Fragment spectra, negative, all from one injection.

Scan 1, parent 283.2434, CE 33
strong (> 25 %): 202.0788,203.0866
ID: Ion formula probably C21H31-. Another ion of the same compound would help confirm this. The spectrum may be mixed. It comes off at 69 s.

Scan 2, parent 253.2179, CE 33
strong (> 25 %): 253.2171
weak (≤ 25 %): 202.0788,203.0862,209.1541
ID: C16H29O2-; most likely C16H30O2 as [M-H]-. No structure assigned. It comes off at 70 s.

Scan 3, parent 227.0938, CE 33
strong (> 25 %): 200.0829 [C11H10N3O- (loss of HCN)],172.0642 [C10H8N2O-•],202.0788
weak (≤ 25 %): 203.0866,227.0935 [precursor],158.0486 [C9H6N2O-•],130.0537,143.0616 [C9H7N2- (loss of C3H4N2O)],159.0563 [C9H7N2O- (loss of C3H4N2)],171.0424
ID: Ion formula probably C12H11N4O-. The spectrum may be mixed. It comes off at 71 s.
Possible structures for C12H12N4O [M-H]- (probability): C=CCc1cccc(C=Nc2ncn[nH]2)c1O 0.15; none of these 0.85

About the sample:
MS platform: Thermo Orbitrap Exploris 120
Study design: Tests whether loss of TIGAR in intestinal epithelium changes glycolysis and pentose phosphate pathway metabolites in mouse colon. Colon tissue from floxed control and epithelium-specific TIGAR knockout mice was compared with and without DSS-induced colitis, 3 mice per group.
Run details: run type: pooled QC; chromatography: HILIC; ACQUITY UPLC BEH Amide (150 x 2.1 mm, 1.7 μm); material: Colon
Dataset: The colon tissues from TIGARf/f mice,DSS-induced TIGARf/f mice,TIGARf/fVil1-Cre mice and DSS-induced TIGARf/fVil1-Cre mice
Accession: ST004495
